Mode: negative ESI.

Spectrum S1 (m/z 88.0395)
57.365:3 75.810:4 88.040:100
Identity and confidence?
Tentative composition C3H6NO2-. May be an in-source fragment. Elutes at 2.9 min. Energy setting: 57.

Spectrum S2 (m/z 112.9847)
68.995:100[CF3- (CO2 lost)] 112.985:6[precursor]
Annotation?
C2F3O2-; most likely C2HF3O2 as [M-H]-. No structure assigned. This scan alone may not settle the call. Confidence 0.90. Elutes at 2.9 min. Energy setting: 57.
Structure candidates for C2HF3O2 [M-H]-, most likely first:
- Trifluoroacetic acid, O=C(O)C(F)(F)F, p=0.43
- 2,2-difluoro-2-hydroxyacetyl fluoride, O=C(F)C(O)(F)F, p=0.04
- other, p=0.53

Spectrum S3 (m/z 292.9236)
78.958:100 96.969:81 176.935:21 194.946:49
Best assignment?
Likely inorganic or metal-containing ion. Confidence 0.80. Elutes at 2.9 min. Energy setting: 57.

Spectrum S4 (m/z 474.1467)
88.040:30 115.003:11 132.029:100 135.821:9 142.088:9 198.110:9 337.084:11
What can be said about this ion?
Formula: undetermined. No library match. Elutes at 2.9 min. Energy setting: 57.

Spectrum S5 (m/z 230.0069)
60.325:7 66.665:8 88.039:22[C3H6NO2-] 115.003:13[C4H3O4-] 132.029:100[C4H6NO4- (H3PO4 lost)] 151.561:8 210.589:8
Annotation?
C4H9NO8P-; most likely C4H10NO8P as [M-H]-. No structure assigned. Likely class: Carboxylic acids and derivatives. Confidence 0.87. Elutes at 2.9 min. Energy setting: 57.
Structure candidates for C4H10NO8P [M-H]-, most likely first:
- 2-amino-3,4-dihydroxy-4-phosphonooxybutanoic acid, NC(C(=O)O)C(O)C(O)OP(=O)(O)O, p=0.28
- NC(CC(O)(O)OP(=O)(O)O)C(=O)O (in silico), p=0.08
- other, p=0.64

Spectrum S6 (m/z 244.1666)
116.071:12[C5H10NO2-] 125.983:2 200.177:14[C10H22N3O- (CO2 lost)] 220.920:2 244.167:100[precursor]
Annotation?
Tentatively Lysylvaline, CC(C)C(NC(=O)C(N)CCCCN)C(=O)O or a related isomer (C11H23N3O3, [M-H]-). Confidence 0.51. Elutes at 2.9 min. Energy setting: 57.
Structure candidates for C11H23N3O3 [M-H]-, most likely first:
- Lysylvaline, CC(C)C(NC(=O)C(N)CCCCN)C(=O)O, p=0.51
- CCNCCCNC(=O)NC(C(=O)O)C(C)C, p=0.04
- other, p=0.45

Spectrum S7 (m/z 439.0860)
78.958:90[O3P-] 96.969:100[H2O4P-] 104.931:6 423.296:6
Best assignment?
Tentative composition C12H24O15P-. This ion alone may not settle the call. Confidence 0.76. Elutes at 2.9 min. Energy setting: 57.

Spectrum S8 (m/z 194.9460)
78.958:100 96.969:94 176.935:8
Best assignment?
Likely inorganic or metal-containing ion. Confidence 0.80. Elutes at 2.9 min. Energy setting: 57.

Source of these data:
Instrument: Thermo Q Exactive HF hybrid Orbitrap
Preparation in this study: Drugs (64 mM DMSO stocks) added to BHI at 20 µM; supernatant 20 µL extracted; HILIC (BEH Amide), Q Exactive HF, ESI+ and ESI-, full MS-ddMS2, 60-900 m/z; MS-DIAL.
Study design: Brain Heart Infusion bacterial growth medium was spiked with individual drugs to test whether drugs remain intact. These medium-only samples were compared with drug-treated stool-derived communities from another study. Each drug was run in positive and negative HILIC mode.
Sample: run type: medium control; dose: 20 µM; treatment: Sumatriptansuccinate; material: bacterial growth medium; medium: Brain Heart Infusion
Project: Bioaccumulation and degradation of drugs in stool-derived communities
